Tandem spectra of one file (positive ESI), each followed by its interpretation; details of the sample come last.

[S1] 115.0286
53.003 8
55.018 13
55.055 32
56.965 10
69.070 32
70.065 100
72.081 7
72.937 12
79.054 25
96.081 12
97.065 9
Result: Small ions: 55.018 C3H3O+. No formula scored well. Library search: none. Retention 89 s.

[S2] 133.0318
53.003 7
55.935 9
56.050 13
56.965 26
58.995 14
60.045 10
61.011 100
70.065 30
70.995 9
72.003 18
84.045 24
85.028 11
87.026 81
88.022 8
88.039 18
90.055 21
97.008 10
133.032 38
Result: Losses from the precursor: CH2O2 to 87.026, CH4S to 85.028. Small ions: 85.028 C4H5O2+, 60.045 C2H6NO+, 56.050 C3H6N+. No formula scored well. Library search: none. Retention 89 s.

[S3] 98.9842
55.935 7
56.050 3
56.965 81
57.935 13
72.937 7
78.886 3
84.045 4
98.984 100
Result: Reads as inorganic or metal-containing ion. Confidence 0.80. Retention 89 s.

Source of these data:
Organism or sample type: Homo sapiens
Instrument: Q Exactive
Run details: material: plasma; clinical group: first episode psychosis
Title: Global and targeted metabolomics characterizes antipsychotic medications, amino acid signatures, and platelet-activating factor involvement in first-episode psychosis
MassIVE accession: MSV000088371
